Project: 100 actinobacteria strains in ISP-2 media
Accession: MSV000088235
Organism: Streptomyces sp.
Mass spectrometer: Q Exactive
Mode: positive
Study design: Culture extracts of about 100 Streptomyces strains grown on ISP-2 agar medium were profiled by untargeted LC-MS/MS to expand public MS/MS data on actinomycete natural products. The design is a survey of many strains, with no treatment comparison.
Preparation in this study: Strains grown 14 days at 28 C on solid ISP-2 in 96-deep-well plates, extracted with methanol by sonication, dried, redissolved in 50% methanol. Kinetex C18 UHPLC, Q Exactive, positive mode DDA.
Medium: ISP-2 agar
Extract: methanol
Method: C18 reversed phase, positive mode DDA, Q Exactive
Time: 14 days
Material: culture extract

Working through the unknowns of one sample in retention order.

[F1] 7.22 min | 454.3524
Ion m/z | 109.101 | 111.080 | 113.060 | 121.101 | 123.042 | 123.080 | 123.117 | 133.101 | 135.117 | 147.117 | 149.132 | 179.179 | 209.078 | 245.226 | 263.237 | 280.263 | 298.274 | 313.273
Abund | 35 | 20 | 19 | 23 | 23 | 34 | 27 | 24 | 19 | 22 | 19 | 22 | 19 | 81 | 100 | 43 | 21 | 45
ion | C8H13+ | C7H11O+ | C6H9O2+ | - | - | - | - | - | - | C11H15+ | C11H17+ | C13H23+ | - | C18H29+ | C18H31O+ loss of C8H17NO4 | C18H34NO+ loss of C8H14O4 | C18H36NO2+ loss of C8H12O3 | C19H37O3+ loss of C7H11NO2
Result: Ion formula probably C26H48NO5+. Estimated probability 0.58.

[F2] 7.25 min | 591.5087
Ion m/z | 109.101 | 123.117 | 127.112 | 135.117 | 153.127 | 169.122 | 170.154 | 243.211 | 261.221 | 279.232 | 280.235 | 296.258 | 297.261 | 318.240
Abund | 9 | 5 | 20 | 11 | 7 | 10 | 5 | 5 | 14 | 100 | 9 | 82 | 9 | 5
ion | C8H13+ | - | C8H15O+ | - | C10H17O+ | C10H17O2+ | C10H20NO+ | C18H27+ | C18H29O+ | C18H31O2+ | - | C18H34NO2+ | - | -
Result: Ion formula probably C36H67N2O4+. Estimated probability 0.50.

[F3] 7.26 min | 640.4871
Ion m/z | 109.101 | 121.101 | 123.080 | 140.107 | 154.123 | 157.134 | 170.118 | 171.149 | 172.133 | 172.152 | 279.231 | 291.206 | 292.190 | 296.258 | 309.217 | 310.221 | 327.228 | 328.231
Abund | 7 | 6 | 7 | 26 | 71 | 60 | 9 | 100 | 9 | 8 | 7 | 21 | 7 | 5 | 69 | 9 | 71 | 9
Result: By mass alone: 109.101 C8H13+. No formula scored well. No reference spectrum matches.

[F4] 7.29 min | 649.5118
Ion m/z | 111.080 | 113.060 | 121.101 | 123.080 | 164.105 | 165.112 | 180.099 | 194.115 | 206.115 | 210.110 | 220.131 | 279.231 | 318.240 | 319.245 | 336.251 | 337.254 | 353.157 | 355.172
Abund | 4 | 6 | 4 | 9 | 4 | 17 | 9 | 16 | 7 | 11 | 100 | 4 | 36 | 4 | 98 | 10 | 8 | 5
ion | C7H11O+ | C6H9O2+ | - | - | C8H15NNaO+ | C7H17O4+ | C8H15NNaO2+ | C9H17NNaO2+ | C10H17NNaO2+ | C9H17NNaO3+ | C11H19NNaO2+ | C18H31O2+ | C18H33NNaO2+ | - | C18H35NNaO3+ | - | - | -
Result: Ion formula probably C36H70N2NaO6+. Another ion of the same compound would help confirm this. Estimated probability 0.78.

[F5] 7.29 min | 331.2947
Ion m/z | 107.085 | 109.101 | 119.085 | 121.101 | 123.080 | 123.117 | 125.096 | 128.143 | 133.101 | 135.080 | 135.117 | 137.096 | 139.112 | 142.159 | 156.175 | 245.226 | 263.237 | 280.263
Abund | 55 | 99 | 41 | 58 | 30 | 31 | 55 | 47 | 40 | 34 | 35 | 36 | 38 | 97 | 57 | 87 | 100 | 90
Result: By mass alone: 156.175 C10H22N+, 142.159 C9H20N+, 128.143 C8H18N+, 119.085 C9H11+, 109.101 C8H13+, 107.085 C8H11+. Tentative formulas, best first: C18H39N2O3+ (score 0.44, explains 100%). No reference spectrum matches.

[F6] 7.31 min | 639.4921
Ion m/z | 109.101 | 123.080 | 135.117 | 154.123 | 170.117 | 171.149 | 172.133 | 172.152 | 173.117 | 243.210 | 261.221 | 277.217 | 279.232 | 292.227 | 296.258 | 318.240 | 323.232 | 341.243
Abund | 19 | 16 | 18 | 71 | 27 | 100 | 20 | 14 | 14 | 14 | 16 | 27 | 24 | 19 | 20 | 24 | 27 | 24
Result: By mass alone: 172.133 C9H18NO2+, 109.101 C8H13+. Tentative formulas, best first: C36H67N2O7+ (score 0.11, explains 96%). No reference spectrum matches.

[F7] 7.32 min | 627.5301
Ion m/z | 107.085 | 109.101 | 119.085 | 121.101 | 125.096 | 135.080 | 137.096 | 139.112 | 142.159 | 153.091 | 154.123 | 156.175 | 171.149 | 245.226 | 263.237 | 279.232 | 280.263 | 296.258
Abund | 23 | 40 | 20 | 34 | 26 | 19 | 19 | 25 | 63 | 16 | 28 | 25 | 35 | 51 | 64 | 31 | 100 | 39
ion | C8H11+ | C8H13+ | C9H11+ | - | C8H13O+ | C9H11O+ | - | C9H15O+ | C9H20N+ | C9H13O2+ | C9H16NO+ | C10H22N+ | C9H19N2O+ | C18H29+ | C18H31O+ | C18H31O2+ | C18H34NO+ | C18H34NO2+
Result: Ion formula probably C36H71N2O6+. Estimated probability 0.82.

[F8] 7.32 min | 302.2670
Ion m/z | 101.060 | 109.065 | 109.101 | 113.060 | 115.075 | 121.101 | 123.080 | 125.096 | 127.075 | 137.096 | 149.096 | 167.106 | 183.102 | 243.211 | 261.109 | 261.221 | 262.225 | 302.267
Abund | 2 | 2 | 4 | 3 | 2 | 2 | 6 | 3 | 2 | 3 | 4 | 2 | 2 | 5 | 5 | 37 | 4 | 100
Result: No formula scored well. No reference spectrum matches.

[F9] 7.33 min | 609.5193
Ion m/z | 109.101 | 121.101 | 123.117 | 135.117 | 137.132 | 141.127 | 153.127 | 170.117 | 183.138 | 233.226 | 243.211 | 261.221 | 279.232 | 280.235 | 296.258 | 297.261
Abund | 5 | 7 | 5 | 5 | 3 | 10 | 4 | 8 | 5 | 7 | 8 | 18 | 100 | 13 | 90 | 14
ion | C8H13+ | - | - | - | - | C9H17O+ | C10H17O+ | C9H16NO2+ | C11H19O2+ | C17H29+ | C18H27+ | C18H29O+ | C18H31O2+ | - | C18H34NO2+ | -
Result: Ion formula probably C36H69N2O5+. Another ion of the same compound would help confirm this. Estimated probability 0.80.

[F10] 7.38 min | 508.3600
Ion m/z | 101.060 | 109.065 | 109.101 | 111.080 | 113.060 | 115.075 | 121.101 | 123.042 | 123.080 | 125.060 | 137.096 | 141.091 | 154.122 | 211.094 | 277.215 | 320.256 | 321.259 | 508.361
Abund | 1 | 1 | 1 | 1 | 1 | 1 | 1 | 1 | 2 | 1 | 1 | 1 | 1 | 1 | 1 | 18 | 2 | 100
ion | C5H9O2+ | C7H9O+ | C8H13+ | C7H11O+ | C6H9O2+ | C6H11O2+ | - | C5H8NaO2+ | - | - | - | - | C9H16NO+ | C9H16NaO4+ | - | C18H35NNaO2+ loss of C9H16O4 | - | C27H51NNaO6+ (precursor)
Result: Ion formula probably C27H51NNaO6+. Another ion of the same compound would help confirm this. Estimated probability 0.81.

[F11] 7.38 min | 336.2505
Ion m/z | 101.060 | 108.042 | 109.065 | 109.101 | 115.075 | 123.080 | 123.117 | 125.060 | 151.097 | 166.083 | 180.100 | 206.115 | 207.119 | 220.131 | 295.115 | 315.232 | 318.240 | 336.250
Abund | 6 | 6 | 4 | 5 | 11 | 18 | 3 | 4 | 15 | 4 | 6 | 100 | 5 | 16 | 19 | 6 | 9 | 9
ion | C5H9O2+ | C4H7NNaO+ | C7H9O+ | C8H13+ | C6H11O2+ | - | - | - | - | C7H13NNaO2+ loss of C11H22O | C8H15NNaO2+ loss of C10H20O | C10H17NNaO2+ loss of C8H18O | - | C11H19NNaO2+ loss of C7H16O | - | - | C18H33NNaO2+ loss of H2O | C18H35NNaO3+ (precursor)
Result: Ion formula probably C18H35NNaO3+. Estimated probability 0.58.

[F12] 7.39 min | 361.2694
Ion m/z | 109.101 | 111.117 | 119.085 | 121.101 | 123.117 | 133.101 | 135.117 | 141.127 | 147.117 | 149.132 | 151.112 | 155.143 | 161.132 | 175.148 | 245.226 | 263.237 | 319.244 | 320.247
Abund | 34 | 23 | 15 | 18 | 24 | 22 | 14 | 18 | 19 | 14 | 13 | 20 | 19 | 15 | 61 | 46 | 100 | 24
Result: By mass alone: 161.132 C12H17+, 149.132 C11H17+, 147.117 C11H15+, 119.085 C9H11+, 111.117 C8H15+, 109.101 C8H13+. No formula scored well. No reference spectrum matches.

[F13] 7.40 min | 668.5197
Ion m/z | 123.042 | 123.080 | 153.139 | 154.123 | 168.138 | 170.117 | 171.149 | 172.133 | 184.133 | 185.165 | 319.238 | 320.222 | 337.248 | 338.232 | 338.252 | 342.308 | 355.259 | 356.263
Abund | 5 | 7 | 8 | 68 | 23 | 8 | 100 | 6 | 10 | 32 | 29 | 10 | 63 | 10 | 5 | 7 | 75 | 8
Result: By mass alone: 153.139 C9H17N2+. No formula scored well. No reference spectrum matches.

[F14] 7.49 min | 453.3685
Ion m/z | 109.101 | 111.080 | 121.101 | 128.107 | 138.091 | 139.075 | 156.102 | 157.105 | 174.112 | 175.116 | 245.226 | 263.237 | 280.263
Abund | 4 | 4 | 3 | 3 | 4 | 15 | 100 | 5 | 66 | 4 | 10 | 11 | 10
ion | - | C7H11O+ | - | - | - | C8H11O2+ | C8H14NO2+ | - | C8H16NO3+ | - | C18H29+ | C18H31O+ loss of C8H18N2O3 | C18H34NO+ loss of C8H15NO3
Result: Ion formula probably C26H49N2O4+. Estimated probability 0.65.

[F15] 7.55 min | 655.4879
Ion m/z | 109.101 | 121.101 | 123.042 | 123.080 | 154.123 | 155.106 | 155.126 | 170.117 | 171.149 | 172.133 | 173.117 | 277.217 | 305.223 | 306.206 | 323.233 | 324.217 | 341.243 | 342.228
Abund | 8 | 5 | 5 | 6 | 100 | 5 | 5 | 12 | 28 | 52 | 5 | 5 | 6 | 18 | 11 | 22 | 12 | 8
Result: By mass alone: 109.101 C8H13+. Tentative formulas, best first: C36H67N2O8+ (score 0.18, explains 94%). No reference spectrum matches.

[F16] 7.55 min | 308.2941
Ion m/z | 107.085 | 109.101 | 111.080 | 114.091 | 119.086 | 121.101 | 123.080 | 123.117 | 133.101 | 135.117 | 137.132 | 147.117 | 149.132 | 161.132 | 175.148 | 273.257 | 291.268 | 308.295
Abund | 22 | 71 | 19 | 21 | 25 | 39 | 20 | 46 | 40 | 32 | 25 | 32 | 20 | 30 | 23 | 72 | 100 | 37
ion | C8H11+ | C8H13+ loss of C12H25NO | C7H11O+ loss of C13H27N | C6H12NO+ loss of C14H26 | C9H11+ loss of C11H27NO | - | - | - | - | - | C10H17+ loss of C10H21NO | C11H15+ loss of C9H23NO | C11H17+ loss of C9H21NO | C12H17+ loss of C8H21NO | - | C20H33+ loss of H2O + NH3 | C20H35O+ loss of NH3 | C20H38NO+ (precursor)
Result: A weak lead: FA 20:2 amide, C20H37NO, [M+H]+. Estimated probability 0.62.

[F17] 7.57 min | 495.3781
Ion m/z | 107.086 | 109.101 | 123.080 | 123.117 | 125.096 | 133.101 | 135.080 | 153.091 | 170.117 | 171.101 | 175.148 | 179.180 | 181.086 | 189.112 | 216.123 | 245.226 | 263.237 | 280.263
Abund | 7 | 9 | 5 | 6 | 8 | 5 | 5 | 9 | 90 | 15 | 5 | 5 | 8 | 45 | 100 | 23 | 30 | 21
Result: By mass alone: 125.096 C8H13O+, 109.101 C8H13+, 107.086 C8H11+. Tentative formulas, best first: C28H51N2O5+ (score 0.42, explains 100%). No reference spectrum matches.

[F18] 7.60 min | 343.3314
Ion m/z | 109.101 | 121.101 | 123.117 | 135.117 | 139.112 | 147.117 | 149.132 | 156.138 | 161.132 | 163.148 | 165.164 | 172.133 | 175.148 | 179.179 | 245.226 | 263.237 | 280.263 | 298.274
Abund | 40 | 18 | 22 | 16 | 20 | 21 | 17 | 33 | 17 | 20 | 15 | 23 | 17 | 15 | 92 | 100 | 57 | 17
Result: Neutral losses: C2H7N to 298.274. By mass alone: 109.101 C8H13+. Tentative formulas, best first: C20H43N2O2+ (score 0.21, explains 77%). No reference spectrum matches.

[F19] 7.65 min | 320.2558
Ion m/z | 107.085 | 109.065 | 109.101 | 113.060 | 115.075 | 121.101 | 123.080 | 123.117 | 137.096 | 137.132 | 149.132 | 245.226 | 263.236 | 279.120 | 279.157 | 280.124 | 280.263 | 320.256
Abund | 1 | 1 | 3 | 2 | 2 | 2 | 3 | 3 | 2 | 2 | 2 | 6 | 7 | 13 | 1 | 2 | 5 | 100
ion | C8H11+ | C7H9O+ | C8H13+ | C6H9O2+ | C6H11O2+ | - | - | - | - | C10H17+ loss of C8H18NNaO2 | C11H17+ loss of C7H18NNaO2 | C18H29+ loss of H6NNaO2 | C18H31O+ loss of H4NNaO | - | - | - | C18H34NO+ loss of HNaO | C18H35NNaO2+ (precursor)
Result: The ion is C18H35NNaO2+. Another ion of the same compound would help confirm this. Estimated probability 0.97.

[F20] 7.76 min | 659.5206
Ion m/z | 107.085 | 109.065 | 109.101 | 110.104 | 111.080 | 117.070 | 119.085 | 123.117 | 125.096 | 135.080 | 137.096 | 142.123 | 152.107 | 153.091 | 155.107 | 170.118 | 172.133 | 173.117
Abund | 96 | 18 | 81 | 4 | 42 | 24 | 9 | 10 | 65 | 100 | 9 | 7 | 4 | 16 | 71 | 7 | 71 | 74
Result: By mass alone: 119.085 C9H11+, 117.070 C9H9+, 109.101 C8H13+, 107.085 C8H11+. Tentative formulas, best first: C36H71N2O8+ (score 0.25, explains 98%). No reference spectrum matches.

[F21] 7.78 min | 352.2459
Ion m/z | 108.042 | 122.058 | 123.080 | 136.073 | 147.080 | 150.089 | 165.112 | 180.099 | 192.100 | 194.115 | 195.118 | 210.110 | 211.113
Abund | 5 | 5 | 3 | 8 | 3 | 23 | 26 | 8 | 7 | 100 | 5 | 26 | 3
ion | C4H7NNaO+ | C5H9NNaO+ | - | C6H11NNaO+ | - | C7H13NNaO+ | C7H17O4+ loss of C11H18NNa | C8H15NNaO2+ loss of C10H20O2 | C9H15NNaO2+ loss of C9H20O2 | C9H17NNaO2+ loss of C9H18O2 | - | C9H17NNaO3+ loss of C9H18O | -
Result: Ion formula probably C18H35NNaO4+. Estimated probability 0.72.

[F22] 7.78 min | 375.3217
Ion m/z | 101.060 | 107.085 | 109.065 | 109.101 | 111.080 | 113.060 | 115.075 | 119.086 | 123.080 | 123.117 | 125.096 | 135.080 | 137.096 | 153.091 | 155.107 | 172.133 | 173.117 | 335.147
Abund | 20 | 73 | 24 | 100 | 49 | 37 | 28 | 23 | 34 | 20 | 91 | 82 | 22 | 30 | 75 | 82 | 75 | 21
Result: By mass alone: 155.107 C9H15O2+, 119.086 C9H11+, 109.101 C8H13+, 107.085 C8H11+. Tentative formulas, best first: C20H43N2O4+ (score 0.48, explains 93%). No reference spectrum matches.

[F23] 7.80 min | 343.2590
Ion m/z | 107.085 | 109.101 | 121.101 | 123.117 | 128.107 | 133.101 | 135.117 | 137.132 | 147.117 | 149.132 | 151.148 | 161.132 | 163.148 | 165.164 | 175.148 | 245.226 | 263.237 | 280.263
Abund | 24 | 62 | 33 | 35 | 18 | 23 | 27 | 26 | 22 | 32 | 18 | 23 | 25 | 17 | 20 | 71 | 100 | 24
ion | C8H11+ | C8H13+ | - | - | C7H14NO+ | - | - | C10H17+ | C11H15+ loss of C7H20N2O4 | C11H17+ loss of C7H18N2O4 | C11H19+ loss of C7H16N2O4 | C12H17+ loss of C6H18N2O4 | C12H19+ loss of C6H16N2O4 | C12H21+ loss of C6H14N2O4 | C13H19+ loss of C5H16N2O4 | - | - | -
Result: Ion formula probably C18H35N2O4+. The call may need more than this one scan. Estimated probability 0.58.

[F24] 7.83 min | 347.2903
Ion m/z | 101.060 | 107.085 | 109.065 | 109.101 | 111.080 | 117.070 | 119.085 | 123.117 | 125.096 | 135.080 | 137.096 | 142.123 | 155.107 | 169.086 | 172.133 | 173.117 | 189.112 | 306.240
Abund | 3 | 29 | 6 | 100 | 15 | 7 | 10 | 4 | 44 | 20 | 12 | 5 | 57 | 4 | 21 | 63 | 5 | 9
ion | - | C8H11+ | C7H9O+ | C8H13+ | C7H11O+ | C9H9+ | C9H11+ | - | C8H13O+ | C9H11O+ | - | C8H16NO+ | C9H15O2+ loss of C9H24N2O2 | C9H13O3+ loss of C9H26N2O | C9H18NO2+ loss of C9H21NO2 | C9H17O3+ loss of C9H22N2O | C9H17O4+ loss of C9H22N2 | -
Result: Ion formula probably C18H39N2O4+. Estimated probability 0.84.

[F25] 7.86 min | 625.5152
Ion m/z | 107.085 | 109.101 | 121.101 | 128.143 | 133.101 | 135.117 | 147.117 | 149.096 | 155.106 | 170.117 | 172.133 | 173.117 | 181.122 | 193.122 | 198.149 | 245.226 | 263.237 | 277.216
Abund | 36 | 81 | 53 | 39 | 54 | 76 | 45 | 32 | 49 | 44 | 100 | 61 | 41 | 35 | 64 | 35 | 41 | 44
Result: By mass alone: 147.117 C11H15+, 128.143 C8H18N+, 109.101 C8H13+, 107.085 C8H11+. Tentative formulas, best first: C36H69N2O6+ (score 0.28, explains 100%). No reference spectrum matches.
